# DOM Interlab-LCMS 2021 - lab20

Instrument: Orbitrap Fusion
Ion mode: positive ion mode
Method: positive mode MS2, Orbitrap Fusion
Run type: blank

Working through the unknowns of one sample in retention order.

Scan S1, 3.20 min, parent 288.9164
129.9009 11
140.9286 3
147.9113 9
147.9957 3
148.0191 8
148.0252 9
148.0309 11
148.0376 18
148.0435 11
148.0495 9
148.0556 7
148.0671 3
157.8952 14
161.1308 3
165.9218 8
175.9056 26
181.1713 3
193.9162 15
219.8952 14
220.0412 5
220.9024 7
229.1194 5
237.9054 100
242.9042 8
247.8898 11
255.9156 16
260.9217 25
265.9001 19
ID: Likely inorganic or metal-containing ion. (p = 0.80)

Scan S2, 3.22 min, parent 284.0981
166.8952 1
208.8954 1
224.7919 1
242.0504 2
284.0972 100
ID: Composition C13H15N3NaO3+; not identified further. This ion alone may not settle the call.

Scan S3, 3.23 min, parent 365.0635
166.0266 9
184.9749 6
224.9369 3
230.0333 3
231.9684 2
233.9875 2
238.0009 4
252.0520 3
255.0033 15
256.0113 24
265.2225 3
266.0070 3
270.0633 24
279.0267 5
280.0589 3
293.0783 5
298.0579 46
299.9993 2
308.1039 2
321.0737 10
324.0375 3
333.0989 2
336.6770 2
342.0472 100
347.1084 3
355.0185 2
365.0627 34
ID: Reads as iron adduct ion (FeC14H19N3O5+). (p = 0.50)

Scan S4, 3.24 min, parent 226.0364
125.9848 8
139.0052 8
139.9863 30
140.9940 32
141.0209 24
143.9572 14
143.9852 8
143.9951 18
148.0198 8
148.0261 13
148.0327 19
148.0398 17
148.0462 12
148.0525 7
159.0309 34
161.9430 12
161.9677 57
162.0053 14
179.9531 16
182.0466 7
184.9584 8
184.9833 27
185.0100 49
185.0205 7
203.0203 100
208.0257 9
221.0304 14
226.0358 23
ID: Likely metal adduct ion. (p = 0.55)

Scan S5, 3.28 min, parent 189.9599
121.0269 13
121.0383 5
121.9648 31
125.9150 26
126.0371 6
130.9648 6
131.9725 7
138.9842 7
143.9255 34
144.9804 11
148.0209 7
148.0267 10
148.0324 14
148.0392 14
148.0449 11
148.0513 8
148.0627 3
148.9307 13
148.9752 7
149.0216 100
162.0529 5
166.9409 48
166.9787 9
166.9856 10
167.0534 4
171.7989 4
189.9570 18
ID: Likely inorganic or metal-containing ion. (p = 0.80)

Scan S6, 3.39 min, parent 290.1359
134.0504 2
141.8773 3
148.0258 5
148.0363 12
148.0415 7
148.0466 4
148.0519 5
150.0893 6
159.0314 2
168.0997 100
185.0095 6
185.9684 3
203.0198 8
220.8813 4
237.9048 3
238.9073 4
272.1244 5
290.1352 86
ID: Tentatively Benzoylecgonine, CN1C2CCC1C(C(=O)O)C(OC(=O)c1ccccc1)C2 or a related isomer (C16H19NO4, [M+H]+). Class: Benzene and substituted derivatives. (p = 0.60).
Peak formulas, by exact mass: 290.1352: C16H20NO4+ precursor | 272.1244: C16H18NO3+ (loss of H2O) | 168.0997: C9H14NO2+ | 150.0893: C9H12NO+
Chance of each structure for C16H19NO4 [M+H]+: Norcocaine, COC(=O)C1C2CCC(CC1OC(=O)c1ccccc1)N2, p=0.30 | Benzoylecgonine, CN1C2CCC1C(C(=O)O)C(OC(=O)c1ccccc1)C2, p=0.30 | COC(=O)C1C2CCC(CC1C(=O)Oc1ccccc1)N2, p=0.03 | not listed, p=0.37

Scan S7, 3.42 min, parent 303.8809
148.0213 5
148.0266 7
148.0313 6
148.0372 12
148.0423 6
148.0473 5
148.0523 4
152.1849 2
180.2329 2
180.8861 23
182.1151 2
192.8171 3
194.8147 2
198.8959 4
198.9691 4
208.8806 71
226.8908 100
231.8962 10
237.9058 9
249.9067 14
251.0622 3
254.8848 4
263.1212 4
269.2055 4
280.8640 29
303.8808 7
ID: Likely inorganic or metal-containing ion. (p = 0.80)

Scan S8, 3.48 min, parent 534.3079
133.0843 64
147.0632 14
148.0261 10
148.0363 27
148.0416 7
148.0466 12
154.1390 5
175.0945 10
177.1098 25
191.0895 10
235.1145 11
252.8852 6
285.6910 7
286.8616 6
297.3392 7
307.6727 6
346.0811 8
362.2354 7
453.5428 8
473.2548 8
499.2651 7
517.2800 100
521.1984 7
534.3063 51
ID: Precursor loses NH3 to 517.2800. Fragments with one fitting formula: 147.0632 C6H11O4+, 133.0843 C6H13O3+.
